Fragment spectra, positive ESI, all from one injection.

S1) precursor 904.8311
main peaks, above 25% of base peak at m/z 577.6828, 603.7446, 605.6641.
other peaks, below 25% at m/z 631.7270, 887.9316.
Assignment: Tentative composition C57H110NO6+. A better scan would help confirm this. Retention time: 71.8 min.

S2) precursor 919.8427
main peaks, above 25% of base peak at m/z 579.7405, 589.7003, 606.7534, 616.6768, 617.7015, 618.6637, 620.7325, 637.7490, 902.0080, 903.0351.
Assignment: Tentative composition C57H111N2O6+. This ion alone may not settle the call. Retention time: 71.9 min.

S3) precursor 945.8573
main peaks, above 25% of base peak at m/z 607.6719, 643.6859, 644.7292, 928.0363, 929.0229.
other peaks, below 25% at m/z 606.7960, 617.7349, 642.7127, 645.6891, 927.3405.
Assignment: Tentative composition C59H113N2O6+. This ion alone may not settle the call. Retention time: 71.9 min.

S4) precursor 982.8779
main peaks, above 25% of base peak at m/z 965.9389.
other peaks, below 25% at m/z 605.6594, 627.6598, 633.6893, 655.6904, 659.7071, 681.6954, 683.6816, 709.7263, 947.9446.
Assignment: Tentative composition C63H116NO6+. Much of the strong signal is not assigned to this ion. Retention time: 72.2 min.

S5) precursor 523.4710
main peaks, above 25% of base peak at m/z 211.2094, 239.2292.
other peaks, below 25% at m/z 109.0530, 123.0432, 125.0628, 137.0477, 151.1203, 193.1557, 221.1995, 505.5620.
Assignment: Composition C33H63O4+; not identified further. A better scan would help confirm this. Retention time: 71.7 min.

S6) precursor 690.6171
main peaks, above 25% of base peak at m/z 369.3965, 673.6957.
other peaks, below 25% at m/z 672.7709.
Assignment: Tentative composition C47H80NO2+. A better scan would help confirm this. Retention time: 72.1 min.

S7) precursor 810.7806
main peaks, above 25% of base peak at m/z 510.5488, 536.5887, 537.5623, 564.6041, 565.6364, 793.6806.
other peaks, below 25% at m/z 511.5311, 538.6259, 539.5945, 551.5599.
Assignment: Tentative composition C51H102NO5+. The selected precursor is its M+2 isotope peak. Retention time: 71.7 min.

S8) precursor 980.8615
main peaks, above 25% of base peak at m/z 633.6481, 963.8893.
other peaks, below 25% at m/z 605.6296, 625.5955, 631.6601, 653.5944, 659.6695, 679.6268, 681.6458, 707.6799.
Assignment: Tentative composition C63H114NO6+. A better scan would help confirm this. Retention time: 71.8 min.

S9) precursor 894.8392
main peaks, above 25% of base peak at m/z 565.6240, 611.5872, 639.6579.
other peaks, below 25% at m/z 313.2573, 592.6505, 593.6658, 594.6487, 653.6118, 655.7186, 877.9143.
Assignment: Tentative composition C56H110NO6+. The selected precursor is its M+2 isotope peak. Retention time: 72.3 min.

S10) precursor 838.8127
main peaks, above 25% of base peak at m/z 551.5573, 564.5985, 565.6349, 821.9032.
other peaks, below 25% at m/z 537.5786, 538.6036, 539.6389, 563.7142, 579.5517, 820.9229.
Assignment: Tentative composition C53H106NO5+. The selected precursor is its M+2 isotope peak. Retention time: 72.3 min.

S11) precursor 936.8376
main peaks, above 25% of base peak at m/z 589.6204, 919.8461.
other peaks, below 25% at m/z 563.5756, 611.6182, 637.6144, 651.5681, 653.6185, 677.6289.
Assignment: Tentative composition C61H110NO5+. A better scan would help confirm this. Retention time: 71.7 min.

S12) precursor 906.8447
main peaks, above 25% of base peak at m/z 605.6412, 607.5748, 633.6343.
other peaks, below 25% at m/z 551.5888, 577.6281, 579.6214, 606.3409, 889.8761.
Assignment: Tentative composition C57H112NO6+. A better scan would help confirm this. Retention time: 72.4 min.

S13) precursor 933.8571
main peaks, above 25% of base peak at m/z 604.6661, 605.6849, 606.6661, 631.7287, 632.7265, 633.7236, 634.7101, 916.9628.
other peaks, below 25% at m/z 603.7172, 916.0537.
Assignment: Tentative composition C58H113N2O6+. A better scan would help confirm this. Retention time: 72.0 min.

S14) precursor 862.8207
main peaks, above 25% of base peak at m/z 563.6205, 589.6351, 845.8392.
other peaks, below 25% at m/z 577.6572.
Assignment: Tentative composition C55H108NO5+. A better scan would help confirm this. Retention time: 72.3 min.

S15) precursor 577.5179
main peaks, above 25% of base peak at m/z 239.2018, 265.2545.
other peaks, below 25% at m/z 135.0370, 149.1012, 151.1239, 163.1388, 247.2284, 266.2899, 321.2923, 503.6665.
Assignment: Tentative composition C37H69O4+. Retention time: 72.4 min.

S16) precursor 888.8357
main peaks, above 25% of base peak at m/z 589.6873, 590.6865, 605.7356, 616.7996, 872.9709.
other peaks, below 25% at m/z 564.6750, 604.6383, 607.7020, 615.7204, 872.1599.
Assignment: Tentative composition C57H110NO5+. A better scan would help confirm this. Retention time: 72.4 min.

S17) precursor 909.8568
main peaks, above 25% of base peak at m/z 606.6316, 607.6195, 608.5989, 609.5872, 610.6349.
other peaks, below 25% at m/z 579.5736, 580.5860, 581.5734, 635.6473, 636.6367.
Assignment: Tentative composition C56H113N2O6+. This ion alone may not settle the call. Retention time: 72.5 min.

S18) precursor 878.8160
main peaks, above 25% of base peak at m/z 577.6307 [C40H81O+], 579.6429 [C40H83O+], 605.6409.
other peaks, below 25% at m/z 549.5903, 551.6223, 607.6544, 861.9002.
Assignment: Tentative composition C55H108NO6+. Retention time: 72.1 min.

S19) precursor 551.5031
main peaks, above 25% of base peak at m/z 239.2003 [C15H27O2+], 495.3311.
other peaks, below 25% at m/z 123.0930, 137.0932, 151.0979, 165.0664, 221.1783, 297.3418, 533.6066, 534.6570.
Assignment: Tentative composition C35H67O4+. Retention time: 72.1 min.

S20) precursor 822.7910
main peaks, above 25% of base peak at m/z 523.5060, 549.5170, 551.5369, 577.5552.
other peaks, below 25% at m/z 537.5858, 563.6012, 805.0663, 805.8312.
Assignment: Composition C52H104NO5+; not identified further. Retention time: 72.1 min.

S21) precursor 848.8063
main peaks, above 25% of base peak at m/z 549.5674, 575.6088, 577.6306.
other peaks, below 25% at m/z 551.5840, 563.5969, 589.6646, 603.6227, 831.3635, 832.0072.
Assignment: Tentative composition C54H106NO5+. A better scan would help confirm this. Retention time: 72.1 min.

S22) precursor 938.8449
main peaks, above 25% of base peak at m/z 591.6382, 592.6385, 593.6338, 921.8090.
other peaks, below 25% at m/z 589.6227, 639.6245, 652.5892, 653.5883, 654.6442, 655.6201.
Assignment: Tentative composition C61H110NO5+. The selected precursor is its M+2 isotope peak. Retention time: 72.1 min.

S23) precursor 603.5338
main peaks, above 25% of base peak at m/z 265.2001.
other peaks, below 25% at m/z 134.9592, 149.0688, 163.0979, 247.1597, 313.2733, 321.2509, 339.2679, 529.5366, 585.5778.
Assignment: Composition C39H71O4+; not identified further. A better scan would help confirm this. Much of the strong signal is not assigned to this ion. Retention time: 72.2 min.

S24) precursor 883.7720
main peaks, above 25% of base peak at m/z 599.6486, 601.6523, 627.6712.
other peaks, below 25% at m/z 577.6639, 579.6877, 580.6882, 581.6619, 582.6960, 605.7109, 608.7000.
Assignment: Composition C55H104NaO6+; not identified further. A better scan would help confirm this. Retention time: 71.9 min.

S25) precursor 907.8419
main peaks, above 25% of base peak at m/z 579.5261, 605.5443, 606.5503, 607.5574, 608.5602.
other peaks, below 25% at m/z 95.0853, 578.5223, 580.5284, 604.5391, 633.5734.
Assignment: Tentative composition C56H111N2O6+. This ion alone may not settle the call. Retention time: 71.9 min.

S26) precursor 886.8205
main peaks, above 25% of base peak at m/z 538.5706, 870.7905 [C56H104NO5+ loss of CH4].
other peaks, below 25% at m/z 537.5766, 603.6035, 604.6076, 605.6307, 613.6320, 614.6118, 628.5966, 630.6401.
Assignment: Tentative composition C57H108NO5+. A better scan would help confirm this. Retention time: 72.1 min.

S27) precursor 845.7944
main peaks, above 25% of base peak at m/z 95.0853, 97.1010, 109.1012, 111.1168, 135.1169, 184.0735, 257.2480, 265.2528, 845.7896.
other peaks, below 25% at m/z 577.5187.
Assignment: Small ions: 135.1169 C10H15+, 111.1168 C8H15+, 109.1012 C8H13+, 97.1010 C7H13+, 95.0853 C7H11+. No formula scored well. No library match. Retention time: 72.3 min.

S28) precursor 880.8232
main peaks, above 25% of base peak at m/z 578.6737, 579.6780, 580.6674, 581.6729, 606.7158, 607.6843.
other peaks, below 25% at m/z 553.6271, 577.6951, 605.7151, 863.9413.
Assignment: Tentative composition C55H108NO6+. The selected precursor is its M+2 isotope peak. Retention time: 71.8 min.

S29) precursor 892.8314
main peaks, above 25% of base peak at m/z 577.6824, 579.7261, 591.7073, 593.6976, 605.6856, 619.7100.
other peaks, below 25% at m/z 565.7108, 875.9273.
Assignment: Tentative composition C56H110NO6+. A better scan would help confirm this. Retention time: 72.1 min.

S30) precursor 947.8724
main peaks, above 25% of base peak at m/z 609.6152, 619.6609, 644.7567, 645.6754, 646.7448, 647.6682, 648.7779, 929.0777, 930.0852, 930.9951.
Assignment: Tentative composition C59H115N2O6+. This ion alone may not settle the call. Retention time: 72.5 min.

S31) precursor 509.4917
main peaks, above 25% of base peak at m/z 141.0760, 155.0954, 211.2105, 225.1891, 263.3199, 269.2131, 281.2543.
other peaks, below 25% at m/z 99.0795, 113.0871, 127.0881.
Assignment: Tentative composition C33H65O3+. A better scan would help confirm this. Much of the strong signal is not assigned to this ion. Retention time: 71.7 min.

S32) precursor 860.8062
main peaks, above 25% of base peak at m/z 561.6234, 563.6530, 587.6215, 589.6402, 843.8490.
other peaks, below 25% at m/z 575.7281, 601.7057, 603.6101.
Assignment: Tentative composition C55H106NO5+. A better scan would help confirm this. Retention time: 71.8 min.

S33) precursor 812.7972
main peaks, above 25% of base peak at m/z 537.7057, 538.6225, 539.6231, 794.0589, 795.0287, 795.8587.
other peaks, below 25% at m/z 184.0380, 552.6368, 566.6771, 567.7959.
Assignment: Tentative composition C51H104NO5+. The selected precursor is its M+2 isotope peak. Retention time: 72.4 min.

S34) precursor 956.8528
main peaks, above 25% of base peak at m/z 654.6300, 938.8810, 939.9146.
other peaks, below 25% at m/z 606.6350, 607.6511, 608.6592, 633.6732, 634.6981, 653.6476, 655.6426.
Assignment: Tentative composition C61H112NO6+. The selected precursor is its M+2 isotope peak. Retention time: 71.8 min.

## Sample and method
Organism or sample type: Homo sapiens
MS platform: LTQ Orbitrap Velos
Preparation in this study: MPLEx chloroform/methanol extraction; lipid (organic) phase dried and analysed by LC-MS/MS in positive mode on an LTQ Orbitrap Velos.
Treatment: MERS-CoV delta4b mutant infection
Material: Calu-3 2B4 cells
Method: lipidomics, positive mode
Time: 0 hours
Dataset: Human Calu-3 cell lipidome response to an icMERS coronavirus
